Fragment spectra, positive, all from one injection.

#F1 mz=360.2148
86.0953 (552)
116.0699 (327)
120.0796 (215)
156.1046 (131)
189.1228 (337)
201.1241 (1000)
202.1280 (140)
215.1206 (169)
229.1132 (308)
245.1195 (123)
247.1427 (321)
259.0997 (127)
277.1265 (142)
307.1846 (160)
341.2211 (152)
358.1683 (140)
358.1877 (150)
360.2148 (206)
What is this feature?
Composition C16H30N3O6+; not identified further. A better scan would help confirm this. Elutes at 170 s.

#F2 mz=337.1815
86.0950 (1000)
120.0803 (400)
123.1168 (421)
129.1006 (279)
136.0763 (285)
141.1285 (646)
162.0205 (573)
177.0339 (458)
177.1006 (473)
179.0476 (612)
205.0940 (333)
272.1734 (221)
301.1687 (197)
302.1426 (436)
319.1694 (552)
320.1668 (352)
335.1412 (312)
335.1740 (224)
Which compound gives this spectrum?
Mass differences fit H2O to 319.1694, H2O + NH3 to 302.1426. Fragments with one fitting formula: 141.1285 C9H17O+, 136.0763 C8H10NO+, 123.1168 C9H15+, 120.0803 C8H10N+. Possible markers: 136.0763 (tyrosine immonium), 120.0803 (phenylalanine immonium). Elutes at 172 s.

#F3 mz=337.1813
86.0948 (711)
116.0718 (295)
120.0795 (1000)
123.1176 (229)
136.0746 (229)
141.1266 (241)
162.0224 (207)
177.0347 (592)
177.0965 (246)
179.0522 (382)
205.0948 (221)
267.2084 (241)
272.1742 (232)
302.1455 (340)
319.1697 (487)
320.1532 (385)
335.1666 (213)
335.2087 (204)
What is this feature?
Mass differences fit NH3 to 320.1532, H2O to 319.1697. Fragments with one fitting formula: 123.1176 C9H15+. Elutes at 172 s.

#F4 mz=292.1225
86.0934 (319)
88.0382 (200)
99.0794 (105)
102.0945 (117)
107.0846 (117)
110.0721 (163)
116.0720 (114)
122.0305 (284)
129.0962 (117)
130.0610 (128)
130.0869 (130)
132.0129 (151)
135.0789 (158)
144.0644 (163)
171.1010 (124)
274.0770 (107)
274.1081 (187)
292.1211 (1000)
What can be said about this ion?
Ion formula probably C12H22NO5S+. A better scan would help confirm this. Elutes at 173 s.

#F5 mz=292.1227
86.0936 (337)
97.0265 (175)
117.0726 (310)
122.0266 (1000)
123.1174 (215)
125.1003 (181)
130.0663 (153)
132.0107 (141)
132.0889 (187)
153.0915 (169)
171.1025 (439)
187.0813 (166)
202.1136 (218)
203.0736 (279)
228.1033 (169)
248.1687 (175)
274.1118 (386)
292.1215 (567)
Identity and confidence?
Likely formula C12H21NO5S ([M+H]+, ion C12H22NO5S+). Elutes at 173 s.

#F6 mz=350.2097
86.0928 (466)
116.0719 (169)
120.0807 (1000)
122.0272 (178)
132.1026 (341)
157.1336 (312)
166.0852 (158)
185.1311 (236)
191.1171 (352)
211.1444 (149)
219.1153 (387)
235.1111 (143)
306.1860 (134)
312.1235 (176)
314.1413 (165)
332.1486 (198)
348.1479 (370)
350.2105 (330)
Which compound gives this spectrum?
Composition C18H28N3O4+; not identified further. A better scan would help confirm this. Elutes at 174 s.

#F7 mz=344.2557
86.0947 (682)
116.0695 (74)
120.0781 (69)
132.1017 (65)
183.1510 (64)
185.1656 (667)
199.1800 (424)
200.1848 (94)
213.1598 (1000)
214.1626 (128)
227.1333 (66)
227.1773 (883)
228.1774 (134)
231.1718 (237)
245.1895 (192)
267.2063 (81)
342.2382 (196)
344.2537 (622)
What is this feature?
[M+H]+ of C17H33N3O4; a weak lead is Ile-Val-Leu, CCC(C)C(N)C(=O)NC(C(=O)NC(CC(C)C)C(=O)O)C(C)C or something close to it. (p = 0.50). Elutes at 174 s.
Assigned peaks: 344.2537 C17H34N3O4+ (precursor) | 267.2063 C15H27N2O2+ (loss of C2H7NO2) | 245.1895 C15H23N3+• | 231.1718 C11H23N2O3+ | 213.1598 C11H21N2O2+ | 199.1800 C11H23N2O+ | 185.1656 C10H21N2O+ | 132.1017 C6H14NO2+

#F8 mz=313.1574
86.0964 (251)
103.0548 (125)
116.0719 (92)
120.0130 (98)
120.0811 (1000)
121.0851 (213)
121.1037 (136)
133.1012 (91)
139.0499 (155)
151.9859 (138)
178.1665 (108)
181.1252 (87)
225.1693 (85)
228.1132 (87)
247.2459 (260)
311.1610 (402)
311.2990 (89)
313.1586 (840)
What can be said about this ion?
Fragments with one fitting formula: 139.0499 C6H7N2O2+, 133.1012 C10H13+, 120.0811 C8H10N+, 103.0548 C8H7+, 86.0964 C5H12N+. Possible markers: 120.0811 (phenylalanine immonium), 86.0964 (leucine or isoleucine immonium). Elutes at 174 s.

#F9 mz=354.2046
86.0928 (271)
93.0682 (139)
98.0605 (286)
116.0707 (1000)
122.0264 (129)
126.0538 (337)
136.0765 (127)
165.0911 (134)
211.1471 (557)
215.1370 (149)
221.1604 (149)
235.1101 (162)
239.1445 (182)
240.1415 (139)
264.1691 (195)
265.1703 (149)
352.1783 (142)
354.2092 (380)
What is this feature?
Ion formula probably C17H28N3O5+. A better scan would help confirm this. (p = 0.76). Elutes at 175 s.
Assigned peaks: 264.1691 C14H22N3O2+ (loss of C3H6O3) | 235.1101 C15H13N3+• | 211.1471 C16H19+ | 165.0911 C10H13O2+ | 136.0765 C8H10NO+ | 116.0707 C5H10NO2+ | 98.0605 C5H8NO+

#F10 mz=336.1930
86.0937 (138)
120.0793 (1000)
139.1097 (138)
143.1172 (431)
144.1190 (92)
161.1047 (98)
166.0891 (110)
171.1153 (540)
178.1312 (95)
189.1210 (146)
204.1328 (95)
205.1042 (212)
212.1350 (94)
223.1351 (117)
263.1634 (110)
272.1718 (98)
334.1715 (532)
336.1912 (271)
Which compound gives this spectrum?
Composition C17H26N3O4+; not identified further. A better scan would help confirm this. Elutes at 176 s.

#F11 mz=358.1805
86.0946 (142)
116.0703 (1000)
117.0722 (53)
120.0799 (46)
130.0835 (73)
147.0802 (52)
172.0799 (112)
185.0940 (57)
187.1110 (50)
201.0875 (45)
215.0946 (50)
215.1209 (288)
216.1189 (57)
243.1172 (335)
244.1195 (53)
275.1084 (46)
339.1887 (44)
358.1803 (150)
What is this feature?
Likely formula C16H27N3O4S ([M+H]+, ion C16H28N3O4S+). Class: Carboxylic acids and derivatives. (p = 0.81). Elutes at 176 s.
Assigned peaks: 358.1803 C16H28N3O4S+ (precursor) | 243.1172 C11H19N2O2S+ | 215.1209 C10H19N2OS+ | 201.0875 C8H13N2O4+ | 187.1110 C13H15O+ | 172.0799 C8H14NOS+ | 147.0802 C10H11O+ | 120.0799 C8H10N+ | 116.0703 C5H10NO2+

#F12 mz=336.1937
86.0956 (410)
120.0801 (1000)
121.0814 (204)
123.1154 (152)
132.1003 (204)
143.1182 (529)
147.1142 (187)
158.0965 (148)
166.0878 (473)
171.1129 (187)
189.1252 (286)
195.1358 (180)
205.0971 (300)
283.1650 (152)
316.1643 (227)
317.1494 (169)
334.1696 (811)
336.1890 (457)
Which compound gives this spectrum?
Ion formula probably C17H26N3O4+. (p = 0.65). Elutes at 176 s.
Possible structures for C17H25N3O4 [M+H]+ (probability): Gly-Leu-Phe, CC(C)CC(NC(=O)CN)C(=O)NC(Cc1ccccc1)C(=O)O 20% | Leu-Gly-Phe, CC(C)CC(N)C(=O)NCC(=O)NC(Cc1ccccc1)C(=O)O 12% | Phe-Gly-Leu, CC(C)CC(NC(=O)CNC(=O)C(N)Cc1ccccc1)C(=O)O 9% | Ile-Gly-Phe, CCC(C)C(N)C(=O)NCC(=O)NC(Cc1ccccc1)C(=O)O 4% | Phe-Gly-Ile, CCC(C)C(NC(=O)CNC(=O)C(N)Cc1ccccc1)C(=O)O 3% | none of these 52%
Assigned peaks: 336.1890 C17H26N3O4+ (precursor) | 283.1650 C14H23N2O4+ (loss of C3H3N) | 205.0971 C11H13N2O2+ | 195.1358 C10H17N3O+• | 189.1252 C11H15N3+• | 171.1129 C8H15N2O2+ | 158.0965 C11H12N+ | 143.1182 C7H15N2O+ | 120.0801 C8H10N+ | 86.0956 C5H12N+

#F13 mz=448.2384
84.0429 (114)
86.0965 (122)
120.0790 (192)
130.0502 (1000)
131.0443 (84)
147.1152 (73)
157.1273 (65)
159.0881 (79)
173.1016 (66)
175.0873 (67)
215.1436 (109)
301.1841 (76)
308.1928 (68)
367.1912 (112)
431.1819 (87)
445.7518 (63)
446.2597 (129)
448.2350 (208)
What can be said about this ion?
Fragments with one fitting formula: 130.0502 C5H8NO3+, 86.0965 C5H12N+. Elutes at 177 s.

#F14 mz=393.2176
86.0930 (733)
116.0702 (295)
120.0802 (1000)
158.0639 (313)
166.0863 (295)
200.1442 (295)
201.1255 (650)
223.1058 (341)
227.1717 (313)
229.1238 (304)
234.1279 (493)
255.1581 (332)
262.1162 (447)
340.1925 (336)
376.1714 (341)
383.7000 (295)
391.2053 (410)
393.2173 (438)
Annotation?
Fragments with one fitting formula: 120.0802 C8H10N+, 116.0702 C5H10NO2+. Possible markers: 120.0802 (phenylalanine immonium). Elutes at 177 s.

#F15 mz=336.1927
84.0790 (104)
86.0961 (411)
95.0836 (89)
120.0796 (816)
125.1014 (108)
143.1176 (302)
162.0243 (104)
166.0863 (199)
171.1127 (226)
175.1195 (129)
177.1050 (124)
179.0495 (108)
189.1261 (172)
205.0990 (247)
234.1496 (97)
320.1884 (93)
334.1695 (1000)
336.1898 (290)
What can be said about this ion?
Ion formula probably C17H26N3O4+. Elutes at 177 s.

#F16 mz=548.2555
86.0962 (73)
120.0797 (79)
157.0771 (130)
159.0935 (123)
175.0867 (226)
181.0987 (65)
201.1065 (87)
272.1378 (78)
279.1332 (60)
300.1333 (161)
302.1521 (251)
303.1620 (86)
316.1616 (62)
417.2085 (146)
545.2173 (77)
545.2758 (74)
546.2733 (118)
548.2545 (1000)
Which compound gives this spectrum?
Fragments with one fitting formula: 86.0962 C5H12N+. Possible markers: 86.0962 (leucine or isoleucine immonium). Elutes at 178 s.

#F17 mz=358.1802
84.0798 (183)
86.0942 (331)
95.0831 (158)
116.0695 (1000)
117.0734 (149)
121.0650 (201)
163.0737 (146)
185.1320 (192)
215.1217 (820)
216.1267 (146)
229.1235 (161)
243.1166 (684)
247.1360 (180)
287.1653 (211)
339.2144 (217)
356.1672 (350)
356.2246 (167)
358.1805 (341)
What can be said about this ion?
Ion formula probably C16H28N3O4S+. (p = 0.59). Elutes at 179 s.
Assigned peaks: 358.1805 C16H28N3O4S+ (precursor) | 247.1360 C12H23O3S+ | 243.1166 C11H19N2O2S+ | 229.1235 C15H17O2+ | 215.1217 C10H19N2OS+ | 185.1320 C14H17+ | 163.0737 C8H9N3O+• | 121.0650 C8H9O+ | 116.0695 C5H10NO2+ | 84.0798 C5H10N+

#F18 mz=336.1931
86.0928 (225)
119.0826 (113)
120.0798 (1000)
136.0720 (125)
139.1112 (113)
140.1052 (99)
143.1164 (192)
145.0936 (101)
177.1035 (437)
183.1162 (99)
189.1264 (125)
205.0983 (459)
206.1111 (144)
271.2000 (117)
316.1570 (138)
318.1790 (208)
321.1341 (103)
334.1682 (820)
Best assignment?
Ion formula probably C17H26N3O4+. (p = 0.61). Elutes at 179 s.
Possible structures for C17H25N3O4 [M+H]+ (probability): Phe-Gly-Leu, CC(C)CC(NC(=O)CNC(=O)C(N)Cc1ccccc1)C(=O)O 15% | Leu-Gly-Phe, CC(C)CC(N)C(=O)NCC(=O)NC(Cc1ccccc1)C(=O)O 9% | Gly-Leu-Phe, CC(C)CC(NC(=O)CN)C(=O)NC(Cc1ccccc1)C(=O)O 6% | Gly-Phe-Leu, CC(C)CC(NC(=O)C(Cc1ccccc1)NC(=O)CN)C(=O)O 4% | Phe-Gly-Ile, CCC(C)C(NC(=O)CNC(=O)C(N)Cc1ccccc1)C(=O)O 4% | none of these 62%
Assigned peaks: 318.1790 C17H24N3O3+ (loss of H2O) | 205.0983 C11H13N2O2+ | 183.1162 C14H15+ | 177.1035 C10H13N2O+ | 139.1112 C9H15O+ | 136.0720 C3H10N3O3+ | 120.0798 C8H10N+ | 119.0826 C4H11N2O2+

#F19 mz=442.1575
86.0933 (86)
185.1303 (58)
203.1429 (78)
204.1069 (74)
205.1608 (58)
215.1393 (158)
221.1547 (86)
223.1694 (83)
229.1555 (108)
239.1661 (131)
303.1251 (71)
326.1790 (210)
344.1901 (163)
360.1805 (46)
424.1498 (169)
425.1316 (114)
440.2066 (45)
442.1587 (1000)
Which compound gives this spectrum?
Mass differences fit NH3 to 425.1316. Elutes at 180 s.

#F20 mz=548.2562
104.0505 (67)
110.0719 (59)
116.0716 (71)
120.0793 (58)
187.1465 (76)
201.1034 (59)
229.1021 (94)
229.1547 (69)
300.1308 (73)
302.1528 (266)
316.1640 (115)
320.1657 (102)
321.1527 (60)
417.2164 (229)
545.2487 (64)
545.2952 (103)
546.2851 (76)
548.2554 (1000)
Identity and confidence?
Fragments with one fitting formula: 116.0716 C5H10NO2+, 104.0505 C7H6N+. Elutes at 180 s.

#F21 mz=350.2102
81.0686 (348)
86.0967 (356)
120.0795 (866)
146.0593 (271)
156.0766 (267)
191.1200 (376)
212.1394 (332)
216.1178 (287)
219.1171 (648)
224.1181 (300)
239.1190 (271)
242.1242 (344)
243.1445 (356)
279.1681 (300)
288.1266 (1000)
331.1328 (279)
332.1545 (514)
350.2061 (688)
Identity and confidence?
Ion formula probably C18H28N3O4+. A better scan would help confirm this. Elutes at 180 s.

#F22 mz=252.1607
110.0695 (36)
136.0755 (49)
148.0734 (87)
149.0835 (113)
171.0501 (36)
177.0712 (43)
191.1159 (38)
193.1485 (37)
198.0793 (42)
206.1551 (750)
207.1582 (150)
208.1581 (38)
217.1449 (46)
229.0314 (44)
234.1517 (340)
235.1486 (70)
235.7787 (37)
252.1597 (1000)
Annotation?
Ion formula probably C14H22NO3+. A better scan would help confirm this. (p = 0.78). Elutes at 181 s.
Assigned peaks: 252.1597 C14H22NO3+ (precursor) | 206.1551 C13H20NO+ (loss of CH2O2) | 149.0835 C9H11NO+• | 136.0755 C8H10NO+

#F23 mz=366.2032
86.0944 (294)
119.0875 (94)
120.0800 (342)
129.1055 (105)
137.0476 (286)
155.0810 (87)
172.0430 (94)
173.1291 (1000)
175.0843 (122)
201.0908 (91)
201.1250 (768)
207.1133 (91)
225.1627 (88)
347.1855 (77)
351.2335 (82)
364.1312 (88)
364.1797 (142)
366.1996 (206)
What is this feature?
Likely formula C18H27N3O5 ([M+H]+, ion C18H28N3O5+). (p = 0.81). Elutes at 182 s.
Possible structures for C18H27N3O5 [M+H]+ (probability): Ser-Leu-Phe, CC(C)CC(NC(=O)C(N)CO)C(=O)NC(Cc1ccccc1)C(=O)O 14% | Ser-Ile-Phe, CCC(C)C(NC(=O)C(N)CO)C(=O)NC(Cc1ccccc1)C(=O)O 13% | Leu-Ser-Phe, CC(C)CC(N)C(=O)NC(CO)C(=O)NC(Cc1ccccc1)C(=O)O 13% | Thr-Val-Phe, CC(C)C(NC(=O)C(N)C(C)O)C(=O)NC(Cc1ccccc1)C(=O)O 5% | CC(C)CC(NC(=O)C(O)CN)C(=O)NC(Cc1ccccc1)C(=O)O 4% | none of these 51%
Assigned peaks: 366.1996 C18H28N3O5+ (precursor) | 225.1627 C17H21+ | 207.1133 C11H15N2O2+ | 201.1250 C12H15N3+• | 201.0908 C13H13O2+ | 173.1291 C8H17N2O2+ | 155.0810 C7H11N2O2+ | 137.0476 C7H7NO2+• | 120.0800 C8H10N+

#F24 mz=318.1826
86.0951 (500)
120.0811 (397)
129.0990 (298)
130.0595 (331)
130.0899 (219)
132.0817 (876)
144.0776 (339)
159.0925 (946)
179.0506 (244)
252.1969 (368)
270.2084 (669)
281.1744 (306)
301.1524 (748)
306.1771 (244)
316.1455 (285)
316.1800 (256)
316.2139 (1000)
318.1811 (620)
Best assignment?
Ion formula probably C17H24N3O3+. Elutes at 182 s.

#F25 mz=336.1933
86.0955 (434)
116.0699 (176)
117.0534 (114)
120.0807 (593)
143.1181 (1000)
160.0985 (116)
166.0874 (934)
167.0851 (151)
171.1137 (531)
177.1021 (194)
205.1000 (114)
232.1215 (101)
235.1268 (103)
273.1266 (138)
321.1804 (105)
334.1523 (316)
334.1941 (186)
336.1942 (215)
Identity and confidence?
Ion formula probably C17H26N3O4+. (p = 0.67). Elutes at 183 s.
Possible structures for C17H25N3O4 [M+H]+ (probability): Gly-Leu-Phe, CC(C)CC(NC(=O)CN)C(=O)NC(Cc1ccccc1)C(=O)O 21% | Leu-Gly-Phe, CC(C)CC(N)C(=O)NCC(=O)NC(Cc1ccccc1)C(=O)O 10% | Gly-Ile-Phe, CCC(C)C(NC(=O)CN)C(=O)NC(Cc1ccccc1)C(=O)O 6% | Ile-Gly-Phe, CCC(C)C(N)C(=O)NCC(=O)NC(Cc1ccccc1)C(=O)O 4% | none of these 59%
Assigned peaks: 336.1942 C17H26N3O4+ (precursor) | 232.1215 C13H16N2O2+• | 205.1000 C16H13+ | 177.1021 C10H13N2O+ | 171.1137 C8H15N2O2+ | 167.0851 C13H11+ | 166.0874 C9H12NO2+ | 160.0985 C10H12N2+• | 143.1181 C7H15N2O+ | 120.0807 C8H10N+ | 116.0699 C5H10NO2+ | 86.0955 C5H12N+

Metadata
Organism: Mus musculus
Instrument: maXis
Preparation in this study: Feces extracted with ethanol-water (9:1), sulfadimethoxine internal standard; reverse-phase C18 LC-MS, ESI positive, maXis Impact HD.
Run details: treatment: high-fat diet; method: reverse phase C18, ESI positive, maXis Impact HD; health: obese no IgA; extract: ethanol-water (9:1); antibiotics: none; material: feces; time: 11 months; strain: C57Bl/6; genotype: Iga knockout
Dataset: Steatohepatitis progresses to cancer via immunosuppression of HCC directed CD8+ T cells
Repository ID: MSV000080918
